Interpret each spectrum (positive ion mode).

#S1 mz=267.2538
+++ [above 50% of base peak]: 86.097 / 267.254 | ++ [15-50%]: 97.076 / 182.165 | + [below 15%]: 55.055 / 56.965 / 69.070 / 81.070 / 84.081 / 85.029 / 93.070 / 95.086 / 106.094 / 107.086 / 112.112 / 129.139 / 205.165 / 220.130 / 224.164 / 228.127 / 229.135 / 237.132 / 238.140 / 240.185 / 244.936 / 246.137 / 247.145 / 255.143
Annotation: Likely formula C15H30N4 ([M+H]+, ion C15H31N4+). Confidence 0.71. Observed at 4.1 min.
Assigned peaks: 69.070 = C5H9+ | 81.070 = C6H9+ | 84.081 = C5H10N+ | 86.097 = C5H12N+ | 95.086 = C7H11+ | 97.076 = C5H9N2+ | 112.112 = C7H14N+ | 129.139 = C7H17N2+ | 182.165 = C10H20N3+ (C5H11N lost) | 267.254 = C15H31N4+ precursor

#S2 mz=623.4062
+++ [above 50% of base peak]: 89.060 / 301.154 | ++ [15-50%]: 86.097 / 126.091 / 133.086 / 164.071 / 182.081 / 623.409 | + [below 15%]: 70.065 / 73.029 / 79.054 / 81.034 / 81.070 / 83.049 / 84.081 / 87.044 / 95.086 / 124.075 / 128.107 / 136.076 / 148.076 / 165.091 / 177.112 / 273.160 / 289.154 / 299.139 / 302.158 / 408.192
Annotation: Fragments with one fitting formula: 136.076 C8H10NO+, 128.107 C7H14NO+, 126.091 C7H12NO+, 95.086 C7H11+, 89.060 C4H9O2+, 87.044 C4H7O2+, 86.097 C5H12N+, 84.081 C5H10N+, 83.049 C5H7O+, 81.070 C6H9+, 81.034 C5H5O+, 79.054 C6H7+, 73.029 C3H5O2+, 70.065 C4H8N+. Commonly read as 89.060 (polyethylene glycol unit), 86.097 (leucine or isoleucine immonium), though other structures fit. No formula scored well. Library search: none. Observed at 4.1 min.

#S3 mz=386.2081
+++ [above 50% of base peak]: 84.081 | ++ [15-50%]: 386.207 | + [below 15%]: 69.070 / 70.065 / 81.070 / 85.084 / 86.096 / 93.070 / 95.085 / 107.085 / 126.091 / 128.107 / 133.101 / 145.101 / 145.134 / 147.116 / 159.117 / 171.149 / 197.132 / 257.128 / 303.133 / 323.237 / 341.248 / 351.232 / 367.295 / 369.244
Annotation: Likely formula C21H27N3O4 ([M+H]+, ion C21H28N3O4+). This scan alone may not settle the call. Confidence 0.75. Observed at 4.2 min.
Assigned peaks: 84.081 = C5H10N+ | 86.096 = C5H12N+ | 128.107 = C7H14NO+ | 145.134 = C7H17N2O+ | 257.128 = C15H17N2O2+ | 303.133 = C16H19N2O4+ (C5H9N lost) | 386.207 = C21H28N3O4+ precursor

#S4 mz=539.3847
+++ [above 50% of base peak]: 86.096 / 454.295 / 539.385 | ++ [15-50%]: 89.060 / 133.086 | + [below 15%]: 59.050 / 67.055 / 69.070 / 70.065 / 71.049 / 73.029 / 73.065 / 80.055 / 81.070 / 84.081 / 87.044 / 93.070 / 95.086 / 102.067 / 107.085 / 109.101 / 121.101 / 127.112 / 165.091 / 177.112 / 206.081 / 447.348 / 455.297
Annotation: Best ion formula, uncertain: C33H51N2O4+. Confidence 0.71. Observed at 4.2 min.
Assigned peaks: 67.055 = C5H7+ | 69.070 = C5H9+ | 70.065 = C4H8N+ | 71.049 = C4H7O+ | 73.029 = C3H5O2+ | 73.065 = C4H9O+ | 81.070 = C6H9+ | 84.081 = C5H10N+ | 86.096 = C5H12N+ | 87.044 = C4H7O2+ | 93.070 = C7H9+ | 95.086 = C7H11+ | 107.085 = C8H11+ | 109.101 = C8H13+ | 127.112 = C8H15O+ | 165.091 = C10H13O2+ | 206.081 = C11H12NO3+ | 447.348 = C28H47O4+ (C5H4N2 lost) | 454.295 = C28H40NO4+ (C5H11N lost) | 539.385 = C33H51N2O4+ precursor

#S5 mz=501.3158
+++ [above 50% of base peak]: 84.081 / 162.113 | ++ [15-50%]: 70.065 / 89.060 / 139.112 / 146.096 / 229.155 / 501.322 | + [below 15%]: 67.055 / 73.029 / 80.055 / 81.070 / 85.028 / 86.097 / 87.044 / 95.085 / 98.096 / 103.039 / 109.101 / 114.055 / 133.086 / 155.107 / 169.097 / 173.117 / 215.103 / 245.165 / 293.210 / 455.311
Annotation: Precursor loses CH2O2 to 455.311. Ranked ion formulas (unconfirmed): C25H45N2O8+ (100% of fragment height). If right, neutral C25H44N2O8, [M+H]+. Assuming C25H45N2O8+: fragments: 455.311 C24H43N2O6+, 293.210 C18H29O3+, 245.165 C15H21N2O+, 229.155 C11H21N2O3+, 215.103 C9H15N2O4+, 173.117 C9H17O3+, 169.097 C8H13N2O2+, 162.113 C7H16NO3+, 155.107 C9H15O2+, 146.096 C10H12N+, 139.112 C9H15O+, 114.055 C5H8NO2+, 109.101 C8H13+, 103.039 C4H7O3+, 98.096 C6H12N+, 89.060 C4H9O2+, 87.044 C4H7O2+, 86.097 C5H12N+, 84.081 C5H10N+, 73.029 C3H5O2+, 70.065 C4H8N+. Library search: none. Observed at 4.2 min.

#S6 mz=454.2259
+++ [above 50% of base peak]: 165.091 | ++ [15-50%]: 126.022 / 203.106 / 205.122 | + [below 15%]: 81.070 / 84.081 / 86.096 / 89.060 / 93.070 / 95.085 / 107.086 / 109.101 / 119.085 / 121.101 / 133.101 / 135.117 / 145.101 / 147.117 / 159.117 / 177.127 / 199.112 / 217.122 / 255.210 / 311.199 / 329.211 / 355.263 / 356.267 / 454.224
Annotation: Likely formula C23H35NO6S ([M+H]+, ion C23H36NO6S+). Confidence 0.84. Observed at 4.3 min.
Assigned peaks: 81.070 = C6H9+ | 84.081 = C5H10N+ | 86.096 = C5H12N+ | 93.070 = C7H9+ | 95.085 = C7H11+ | 107.086 = C8H11+ | 109.101 = C8H13+ | 119.085 = C9H11+ | 126.022 = C2H8NO3S+ | 135.117 = C10H15+ | 145.101 = C11H13+ | 147.117 = C11H15+ | 159.117 = C12H15+ | 165.091 = C10H13O2+ | 177.127 = C12H17O+ | 199.112 = C14H15O+ | 203.106 = C13H15O2+ | 205.122 = C13H17O2+ | 217.122 = C14H17O2+ | 255.210 = C19H27+ | 311.199 = C21H27O2+ | 329.211 = C21H29O3+ | 454.224 = C23H36NO6S+ precursor
Possible structures for C23H35NO6S [M+H]+ (probability): 0.17 CC(=CCCC1(C)CCc2c(C)c(O)c(C)c(C)c2O1)CCC(=O)NCCS(=O)(=O)O (in silico) | 0.83 other

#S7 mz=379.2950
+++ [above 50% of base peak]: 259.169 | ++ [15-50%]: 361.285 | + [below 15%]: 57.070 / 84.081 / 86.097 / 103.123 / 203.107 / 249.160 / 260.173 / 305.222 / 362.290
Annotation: Precursor loses H2O to 361.285. Ranked ion formulas (unconfirmed): C22H39N2O3+ (66% of fragment height). If right, neutral C22H38N2O3, [M+H]+. Assuming C22H39N2O3+: fragment formulas: 361.285 C22H37N2O2+, 305.222 C18H29N2O2+, 249.160 C14H21N2O2+, 203.107 C13H15O2+, 103.123 C5H15N2+, 86.097 C5H12N+. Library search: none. Observed at 4.3 min.

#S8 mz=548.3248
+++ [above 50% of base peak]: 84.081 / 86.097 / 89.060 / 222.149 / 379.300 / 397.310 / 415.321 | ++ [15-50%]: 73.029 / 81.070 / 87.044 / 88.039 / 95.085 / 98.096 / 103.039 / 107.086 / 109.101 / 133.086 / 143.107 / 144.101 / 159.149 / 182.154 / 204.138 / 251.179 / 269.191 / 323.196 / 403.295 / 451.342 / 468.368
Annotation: Best ion formula, uncertain: C27H50NO8S+. Another ion of the same compound would help confirm this. Confidence 0.56. Observed at 4.4 min.
Assigned peaks: 73.029 = C3H5O2+ | 81.070 = C6H9+ | 84.081 = C5H10N+ | 86.097 = C5H12N+ | 87.044 = C4H7O2+ | 88.039 = C3H6NO2+ | 95.085 = C7H11+ | 98.096 = C6H12N+ | 103.039 = C4H7O3+ | 107.086 = C8H11+ | 109.101 = C8H13+ | 143.107 = C8H15O2+ | 144.101 = C7H14NO2+ | 182.154 = C11H20NO+ | 204.138 = C13H18NO+ | 222.149 = C13H20NO2+ | 251.179 = C19H23+ | 269.191 = C19H25O+ | 451.342 = C27H47O5+ (H3NO3S lost) | 468.368 = C27H50NO5+ (SO3 lost)

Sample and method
Sample origin: Homo sapiens
Mass spectrometer: Q Exactive
Study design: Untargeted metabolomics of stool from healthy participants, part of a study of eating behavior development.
Method: C18 RP-UHPLC, Q Exactive, positive mode
Material: stool
Extract: ethanol-water (9:1)
Clinical group: healthy
Project: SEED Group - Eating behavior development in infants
